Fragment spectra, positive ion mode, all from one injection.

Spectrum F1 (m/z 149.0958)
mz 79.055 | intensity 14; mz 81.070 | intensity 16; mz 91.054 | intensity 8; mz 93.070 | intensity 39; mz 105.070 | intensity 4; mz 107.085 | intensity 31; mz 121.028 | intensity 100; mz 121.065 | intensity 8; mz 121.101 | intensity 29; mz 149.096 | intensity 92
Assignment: The ion is C10H13O+. Confidence 1.00. Retention time: 5.5 min.
Candidates for C10H14O2 [M+H-H2O]+, with the chance of each: Perillic acid, C=C(C)C1CC=C(C(=O)O)CC1: 0.28; none of these: 0.72
Fragment ions: 149.096: C10H13O+ (precursor); 121.101: C9H13+; 121.065: C8H9O+; 107.085: C8H11+; 105.070: C8H9+; 93.070: C7H9+; 91.054: C7H7+; 81.070: C6H9+; 79.055: C6H7+

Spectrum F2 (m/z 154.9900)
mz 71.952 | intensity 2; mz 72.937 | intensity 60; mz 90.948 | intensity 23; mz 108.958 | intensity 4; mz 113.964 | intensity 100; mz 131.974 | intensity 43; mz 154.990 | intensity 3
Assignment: Likely inorganic or metal-containing ion. Confidence 0.80. Retention time: 5.7 min.

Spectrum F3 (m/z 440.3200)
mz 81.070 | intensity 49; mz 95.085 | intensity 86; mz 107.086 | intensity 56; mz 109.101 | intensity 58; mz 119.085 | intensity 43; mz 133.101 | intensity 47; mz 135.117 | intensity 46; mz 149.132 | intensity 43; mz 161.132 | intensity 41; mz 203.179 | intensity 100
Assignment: Low-mass fragments fit 161.132 C12H17+, 149.132 C11H17+, 135.117 C10H15+, 133.101 C10H13+, 119.085 C9H11+, 109.101 C8H13+, 107.086 C8H11+, 95.085 C7H11+, 81.070 C6H9+. Formula candidates: C25H46NO3S+ (score 0.27, explains 100%); C21H46NO8+ (score 0.26, explains 100%). Retention time: 5.6 min.

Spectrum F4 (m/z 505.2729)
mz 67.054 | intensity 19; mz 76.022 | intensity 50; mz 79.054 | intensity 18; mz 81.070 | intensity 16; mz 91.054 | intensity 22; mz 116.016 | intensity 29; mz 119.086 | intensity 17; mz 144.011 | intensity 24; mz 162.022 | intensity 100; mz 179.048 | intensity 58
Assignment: Best ion formula, uncertain: C27H41N2O5S+. Confidence 0.64. Retention time: 5.6 min.
Fragment ions: 162.022: C5H8NO3S+; 144.011: C5H6NO2S+; 119.086: C9H11+; 116.016: C4H6NOS+; 91.054: C7H7+; 81.070: C6H9+; 79.054: C6H7+; 76.022: C2H6NS+; 67.054: C5H7+

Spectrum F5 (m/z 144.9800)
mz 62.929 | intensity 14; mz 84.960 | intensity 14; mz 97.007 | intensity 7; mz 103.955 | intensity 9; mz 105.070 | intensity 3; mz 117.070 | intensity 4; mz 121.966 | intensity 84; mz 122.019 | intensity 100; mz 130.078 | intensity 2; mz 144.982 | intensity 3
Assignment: Likely inorganic or metal-containing ion. Confidence 0.80. Retention time: 5.7 min.

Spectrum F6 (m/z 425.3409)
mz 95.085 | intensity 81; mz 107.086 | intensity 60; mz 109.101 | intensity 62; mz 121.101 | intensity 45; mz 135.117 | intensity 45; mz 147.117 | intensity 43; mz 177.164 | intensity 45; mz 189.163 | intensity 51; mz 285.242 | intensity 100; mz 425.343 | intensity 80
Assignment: The ion is C29H45O2+. Confidence 0.97. Retention time: 5.5 min.
Fragment ions: 425.343: C29H45O2+ (precursor); 189.163: C14H21+; 177.164: C13H21+; 147.117: C11H15+; 135.117: C10H15+; 121.101: C9H13+; 109.101: C8H13+; 107.086: C8H11+; 95.085: C7H11+

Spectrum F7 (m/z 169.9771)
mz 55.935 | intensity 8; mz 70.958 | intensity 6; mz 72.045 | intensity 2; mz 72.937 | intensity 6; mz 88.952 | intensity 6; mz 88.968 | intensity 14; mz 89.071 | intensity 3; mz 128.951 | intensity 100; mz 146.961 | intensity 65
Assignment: Likely inorganic or metal-containing ion. Confidence 0.80. Retention time: 5.5 min.

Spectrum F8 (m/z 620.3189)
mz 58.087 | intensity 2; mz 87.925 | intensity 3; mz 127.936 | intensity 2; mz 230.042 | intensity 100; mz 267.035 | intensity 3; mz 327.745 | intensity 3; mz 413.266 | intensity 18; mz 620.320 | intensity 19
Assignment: Formula candidates: C29H51NO11P+ (score 0.53, explains 71%). If right, neutral C29H50NO11P, [M+H]+. If C29H51NO11P+: fragment formulas: 413.266 C19H42O7P+, 230.042 C5H13NO7P+. Retention time: 5.6 min.

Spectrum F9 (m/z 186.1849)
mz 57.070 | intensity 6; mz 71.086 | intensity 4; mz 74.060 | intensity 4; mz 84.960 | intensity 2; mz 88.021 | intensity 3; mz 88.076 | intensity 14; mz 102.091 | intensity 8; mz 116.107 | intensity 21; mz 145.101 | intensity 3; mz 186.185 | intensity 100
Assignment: [M+H]+ of C11H23NO; a weak lead is undecanamide, CCCCCCCCCCC(N)=O or something close to it. Confidence 0.58. Retention time: 5.6 min.
Candidates for C11H23NO [M+H]+, with the chance of each: undecanamide, CCCCCCCCCCC(N)=O: 0.58; none of these: 0.42
Fragment ions: 186.185: C11H24NO+ (precursor); 116.107: C6H14NO+; 102.091: C5H12NO+; 88.076: C4H10NO+; 74.060: C3H8NO+; 71.086: C5H11+; 57.070: C4H9+

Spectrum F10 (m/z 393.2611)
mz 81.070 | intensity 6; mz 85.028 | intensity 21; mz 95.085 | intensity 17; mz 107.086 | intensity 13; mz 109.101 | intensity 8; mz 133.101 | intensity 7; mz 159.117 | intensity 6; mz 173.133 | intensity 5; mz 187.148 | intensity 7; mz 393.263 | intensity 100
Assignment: Low-mass fragments fit 173.133 C13H17+, 159.117 C12H15+, 133.101 C10H13+, 109.101 C8H13+, 107.086 C8H11+, 95.085 C7H11+, 85.028 C4H5O2+, 81.070 C6H9+. Formula candidates: C21H38NaO5+ (score 0.11, explains 91%). Retention time: 5.6 min.

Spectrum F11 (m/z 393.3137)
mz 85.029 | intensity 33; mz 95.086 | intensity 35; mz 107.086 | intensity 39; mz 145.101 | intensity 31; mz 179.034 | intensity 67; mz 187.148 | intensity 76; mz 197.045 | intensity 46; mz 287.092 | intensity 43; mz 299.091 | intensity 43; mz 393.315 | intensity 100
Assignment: Best ion formula, uncertain: C28H41O+. Another ion of the same compound would help confirm this. Confidence 0.72. Retention time: 5.6 min.
Fragment ions: 393.315: C28H41O+ (precursor); 187.148: C14H19+; 145.101: C11H13+; 107.086: C8H11+; 95.086: C7H11+

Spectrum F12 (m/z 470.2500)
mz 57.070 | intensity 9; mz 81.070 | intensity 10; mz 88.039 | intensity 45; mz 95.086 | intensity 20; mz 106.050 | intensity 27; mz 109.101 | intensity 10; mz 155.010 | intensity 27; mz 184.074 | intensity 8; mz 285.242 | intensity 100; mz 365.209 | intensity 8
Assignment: Tentatively the lipid LPS 14:0 (C20H40NO9P, [M+H]+). Confidence 0.57. Retention time: 5.5 min.
Fragment ions: 365.209: C17H34O6P+; 285.242: C17H33O3+; 184.074: C5H15NO4P+; 155.010: C3H8O5P+; 109.101: C8H13+; 106.050: C3H8NO3+; 95.086: C7H11+; 88.039: C3H6NO2+; 81.070: C6H9+; 57.070: C4H9+

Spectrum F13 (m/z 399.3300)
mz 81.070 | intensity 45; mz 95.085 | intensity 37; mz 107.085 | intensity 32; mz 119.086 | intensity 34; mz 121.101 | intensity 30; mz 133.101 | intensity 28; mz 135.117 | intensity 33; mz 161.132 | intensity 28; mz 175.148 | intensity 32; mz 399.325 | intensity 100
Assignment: Low-mass fragments fit 161.132 C12H17+, 135.117 C10H15+, 133.101 C10H13+, 121.101 C9H13+, 119.086 C9H11+, 107.085 C8H11+, 95.085 C7H11+, 81.070 C6H9+. Retention time: 5.7 min.

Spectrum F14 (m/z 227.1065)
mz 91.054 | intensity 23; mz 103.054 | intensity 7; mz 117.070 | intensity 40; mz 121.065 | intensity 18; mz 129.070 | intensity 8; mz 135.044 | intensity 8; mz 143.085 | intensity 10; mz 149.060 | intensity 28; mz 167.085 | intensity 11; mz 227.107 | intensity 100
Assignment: Tentatively Pinosylvin methyl ether, COc1cc(O)cc(C=Cc2ccccc2)c1 (C15H14O2, [M+H]+). Likely class: Stilbenes. Confidence 0.65. Retention time: 5.5 min.
Candidates for C15H14O2 [M+H]+, with the chance of each: Pinosylvin methyl ether, COc1cc(O)cc(C=Cc2ccccc2)c1: 0.65; C=C1C(OC)=CC(=O)C1C=Cc1ccccc1: 0.04; 5-methoxy-2-[(E)-2-phenylethenyl]phenol, COc1ccc(C=Cc2ccccc2)c(O)c1: 0.03; none of these: 0.28
Fragment ions: 227.107: C15H15O2+ (precursor); 167.085: C13H11+; 149.060: C9H9O2+; 143.085: C11H11+; 135.044: C8H7O2+; 129.070: C10H9+; 121.065: C8H9O+; 117.070: C9H9+; 103.054: C8H7+; 91.054: C7H7+

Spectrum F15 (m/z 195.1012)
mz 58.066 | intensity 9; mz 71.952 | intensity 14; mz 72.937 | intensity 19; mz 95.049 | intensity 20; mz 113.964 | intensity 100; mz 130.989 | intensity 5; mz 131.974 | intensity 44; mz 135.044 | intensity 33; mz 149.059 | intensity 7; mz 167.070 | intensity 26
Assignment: Ion C11H15O3+, likely [M+H]+ of C11H14O3; structure open. Much of the strong signal is not assigned to this ion. Retention time: 5.6 min.

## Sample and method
Species: Mus musculus
MS platform: Q Exactive
Sample metadata: treatment: BBS (control); latitude and longitude as deposited: 42.06 N, 87.67 W; strain: C57BL/6N; sleep: ad libitum; time: surgery; method: C18 reverse phase, positive mode, Q Exactive; material: stool; extract: methanol-water (1:1)
Title: ONR Primary - Stool
